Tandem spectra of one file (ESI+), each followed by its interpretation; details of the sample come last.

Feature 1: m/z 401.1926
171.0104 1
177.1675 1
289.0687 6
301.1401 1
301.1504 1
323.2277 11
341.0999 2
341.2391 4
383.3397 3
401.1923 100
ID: Ion formula probably C21H30NaO6+. Elutes at 196 s.

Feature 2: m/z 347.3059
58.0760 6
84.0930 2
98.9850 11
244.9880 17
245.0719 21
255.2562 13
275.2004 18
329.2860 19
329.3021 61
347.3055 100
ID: Ion formula probably C20H41O4+. What was isolated is the M+2 isotope of that ion. Elutes at 195 s.

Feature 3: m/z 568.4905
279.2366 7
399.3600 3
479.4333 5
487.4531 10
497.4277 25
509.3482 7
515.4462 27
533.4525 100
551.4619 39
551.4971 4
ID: Ion formula probably C34H66NO5+. A better scan would help confirm this. Elutes at 189 s.

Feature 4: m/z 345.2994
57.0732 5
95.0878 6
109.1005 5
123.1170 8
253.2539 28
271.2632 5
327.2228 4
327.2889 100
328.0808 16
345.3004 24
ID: Tentatively the lipid MG 17:0 (C20H40O4, [M+H]+). Estimated probability 0.62. Elutes at 190 s.
Peak formulas, by exact mass: m/z 109.1005 C8H13+ | m/z 123.1170 C9H15+ | m/z 253.2539 C17H33O+ | m/z 271.2632 C17H35O2+ | m/z 327.2889 C20H39O3+ | m/z 345.3004 precursor

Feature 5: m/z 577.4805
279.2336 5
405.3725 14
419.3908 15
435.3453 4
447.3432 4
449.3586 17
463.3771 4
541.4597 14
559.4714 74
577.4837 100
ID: Ion formula probably C36H65O5+. Estimated probability 0.56. Elutes at 193 s.
Peak formulas, by exact mass: m/z 279.2336 C18H31O2+ | m/z 405.3725 C27H49O2+ | m/z 419.3908 C28H51O2+ | m/z 435.3453 C27H47O4+ | m/z 463.3771 C29H51O4+ | m/z 541.4597 C36H61O3+ | m/z 559.4714 C36H63O4+ | m/z 577.4837 precursor

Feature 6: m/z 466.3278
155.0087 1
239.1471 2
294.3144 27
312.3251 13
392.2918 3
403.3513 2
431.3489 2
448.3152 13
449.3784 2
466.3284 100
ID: Ion formula probably C23H49NO6P+. This spectrum alone may not be enough to confirm it. Estimated probability 0.75. Elutes at 178 s.
Peak formulas, by exact mass: m/z 294.3144 C20H40N+ | m/z 312.3251 C20H42NO+ | m/z 392.2918 C20H43NO4P+ | m/z 466.3284 precursor

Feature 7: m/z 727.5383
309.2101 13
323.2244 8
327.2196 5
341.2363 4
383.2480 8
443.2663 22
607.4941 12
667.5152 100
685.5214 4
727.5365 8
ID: Formula candidates: C40H76N2O7P+ 0.20. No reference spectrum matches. Elutes at 192 s.

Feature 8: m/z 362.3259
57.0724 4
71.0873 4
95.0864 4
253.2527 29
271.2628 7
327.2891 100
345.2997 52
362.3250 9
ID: Likely the lipid MG 17:0 (C20H40O4, [M+NH4]+). Estimated probability 0.83. Elutes at 191 s.
Peak formulas, by exact mass: m/z 95.0864 C7H11+ | m/z 253.2527 C17H33O+ | m/z 271.2628 C17H35O2+ | m/z 327.2891 C20H39O3+ | m/z 345.2997 C20H41O4+ | m/z 362.3250 precursor

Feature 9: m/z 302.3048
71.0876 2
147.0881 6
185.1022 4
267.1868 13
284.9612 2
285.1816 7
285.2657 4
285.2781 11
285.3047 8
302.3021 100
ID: Precursor loses NH3 to 285.2781. No formula scored well. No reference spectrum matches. Elutes at 190 s.

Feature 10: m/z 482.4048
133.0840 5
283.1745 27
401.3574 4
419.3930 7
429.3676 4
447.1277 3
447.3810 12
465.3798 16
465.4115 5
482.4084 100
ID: Likely formula C25H52O7 ([M+NH4]+, ion C25H56NO7+). A better scan would help confirm this. Estimated probability 0.88. Elutes at 180 s.
Ranked candidates for C25H52O7 [M+NH4]+: CCCCCCCCCCCCCOCCOCCOCCOCCOCCOCCO: 21% | CCCCCCCCCCCC(C)OCCOCCOCCOCCOCCOCCO (in silico): 7% | other: 72%
Peak formulas, by exact mass: m/z 283.1745 C12H27O7+ | m/z 465.3798 C25H53O7+ | m/z 482.4084 precursor

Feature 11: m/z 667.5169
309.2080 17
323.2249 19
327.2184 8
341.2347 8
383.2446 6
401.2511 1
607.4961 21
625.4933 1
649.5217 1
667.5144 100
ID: Precursor loses C2H4O2 to 607.4961. Formula candidates: C38H72N2O5P+ 0.08. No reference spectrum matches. Elutes at 191 s.

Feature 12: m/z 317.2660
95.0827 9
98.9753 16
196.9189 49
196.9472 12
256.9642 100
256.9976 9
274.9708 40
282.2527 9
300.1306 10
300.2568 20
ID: Ion formula probably C18H37O4+. Much of the strong signal is not assigned to this ion. Elutes at 173 s.

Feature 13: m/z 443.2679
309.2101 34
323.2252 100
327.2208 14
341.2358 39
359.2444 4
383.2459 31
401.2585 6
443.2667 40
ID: Formula candidates: C21H39N4O4S+ 0.09. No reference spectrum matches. Elutes at 191 s.

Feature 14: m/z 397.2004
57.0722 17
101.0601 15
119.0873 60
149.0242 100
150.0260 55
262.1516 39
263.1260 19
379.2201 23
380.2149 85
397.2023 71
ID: Ion formula probably C24H29O5+. This spectrum alone may not be enough to confirm it. Elutes at 188 s.

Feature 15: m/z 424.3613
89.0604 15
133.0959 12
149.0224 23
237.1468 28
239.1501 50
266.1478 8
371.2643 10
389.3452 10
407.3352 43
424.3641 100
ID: Tentatively Laureth-5, CCCCCCCCCCCCOCCOCCOCCOCCOCCO or a related isomer (C22H46O6, [M+NH4]+). Elutes at 183 s.

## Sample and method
Sample metadata: method: reversed phase LC-QTOF; run type: pooled QC
Study: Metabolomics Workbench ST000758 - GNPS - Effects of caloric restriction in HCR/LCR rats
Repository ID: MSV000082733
